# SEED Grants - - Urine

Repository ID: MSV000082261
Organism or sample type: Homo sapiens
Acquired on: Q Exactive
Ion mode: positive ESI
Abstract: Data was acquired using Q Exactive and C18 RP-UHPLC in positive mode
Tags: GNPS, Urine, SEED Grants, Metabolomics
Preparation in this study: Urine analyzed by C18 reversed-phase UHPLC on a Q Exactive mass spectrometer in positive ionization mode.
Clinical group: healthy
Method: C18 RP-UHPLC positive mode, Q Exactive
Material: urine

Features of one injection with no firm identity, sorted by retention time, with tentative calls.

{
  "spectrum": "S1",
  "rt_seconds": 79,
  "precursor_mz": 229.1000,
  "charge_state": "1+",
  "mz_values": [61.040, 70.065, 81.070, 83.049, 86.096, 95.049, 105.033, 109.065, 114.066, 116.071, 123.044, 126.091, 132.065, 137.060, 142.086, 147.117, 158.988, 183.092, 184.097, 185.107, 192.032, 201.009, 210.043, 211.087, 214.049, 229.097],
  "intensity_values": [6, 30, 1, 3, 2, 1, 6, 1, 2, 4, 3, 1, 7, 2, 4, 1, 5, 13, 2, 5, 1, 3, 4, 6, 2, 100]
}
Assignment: By mass alone: 142.086 C7H12NO2+, 137.060 C8H9O2+, 123.044 C7H7O2+, 116.071 C5H10NO2+, 86.096 C5H12N+, 83.049 C5H7O+, 70.065 C4H8N+. Commonly read as 70.065 (proline immonium), though other structures fit.

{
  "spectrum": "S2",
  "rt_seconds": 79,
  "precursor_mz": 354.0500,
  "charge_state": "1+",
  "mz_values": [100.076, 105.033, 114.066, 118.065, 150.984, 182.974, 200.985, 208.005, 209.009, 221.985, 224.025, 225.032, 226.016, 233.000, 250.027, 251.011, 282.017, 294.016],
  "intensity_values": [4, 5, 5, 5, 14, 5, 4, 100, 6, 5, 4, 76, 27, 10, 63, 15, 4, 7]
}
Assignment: Ranked ion formulas (unconfirmed): C12H12N5O6S+ (96% of fragment height). The first would be C12H11N5O6S as [M+H]+. Assuming C12H12N5O6S+: fragments: 282.017 C10H8N3O5S+, 251.011 C10H7N2O4S+, 250.027 C10H8N3O3S+, 226.016 C9H8NO4S+, 225.032 C9H9N2O3S+, 208.005 C9H6NO3S+, 118.065 C8H8N+, 114.066 C4H8N3O+, 105.033 C7H5O+.

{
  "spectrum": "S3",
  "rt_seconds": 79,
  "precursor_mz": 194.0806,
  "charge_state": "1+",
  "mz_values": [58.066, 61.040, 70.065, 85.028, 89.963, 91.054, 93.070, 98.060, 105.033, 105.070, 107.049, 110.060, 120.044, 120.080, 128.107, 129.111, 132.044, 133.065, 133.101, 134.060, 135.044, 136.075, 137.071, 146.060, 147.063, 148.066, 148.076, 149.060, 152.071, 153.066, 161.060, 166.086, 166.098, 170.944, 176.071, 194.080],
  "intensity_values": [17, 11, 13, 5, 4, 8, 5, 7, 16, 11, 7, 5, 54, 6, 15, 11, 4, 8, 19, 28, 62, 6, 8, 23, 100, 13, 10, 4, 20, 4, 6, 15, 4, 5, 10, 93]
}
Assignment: Tentative composition C10H12NO3+. Confidence 0.90.
Peak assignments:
  58.066 = C3H8N+ (loss of C7H4O3)
  70.065 = C4H8N+ (loss of C6H4O3)
  85.028 = C4H5O2+ (loss of C6H7NO)
  91.054 = C7H7+ (loss of C3H5NO3)
  93.070 = C7H9+ (loss of C3H3NO3)
  98.060 = C5H8NO+ (loss of C5H4O2)
  105.033 = C7H5O+ (loss of C3H7NO2)
  105.070 = C8H9+ (loss of C2H3NO3)
  107.049 = C7H7O+ (loss of C3H5NO2)
  110.060 = C6H8NO+ (loss of C4H4O2)
  120.044 = C7H6NO+ (loss of C3H6O2)
  120.080 = C8H10N+ (loss of C2H2O3)
  133.065 = C9H9O+ (loss of CH3NO2)
  134.060 = C8H8NO+ (loss of C2H4O2)
  135.044 = C8H7O2+ (loss of C2H5NO)
  136.075 = C8H10NO+ (loss of C2H2O2)
  146.060 = C9H8NO+ (loss of CH4O2)
  148.076 = C9H10NO+ (loss of CH2O2)
  149.060 = C9H9O2+ (loss of CH3NO)
  152.071 = C8H10NO2+ (loss of C2H2O)
  166.086 = C9H12NO2+ (loss of CO)
  176.071 = C10H10NO2+ (loss of H2O)
  194.080 = precursor
Candidates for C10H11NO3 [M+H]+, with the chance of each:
  N-[(E)-2-(2,5-dihydroxyphenyl)ethenyl]acetamide, CC(=O)NC=Cc1cc(O)ccc1O: 5%
  N-acetyl-alpha-phenylglycine, CC(=O)NC(C(=O)O)c1ccccc1: 4%
  4-hydroxy-4a,5,6,9-tetrahydro-4H-furo[2,3-f]indolizin-7-one, O=C1CCC2C(O)c3ccoc3CN12: 3%
  not listed: 88%
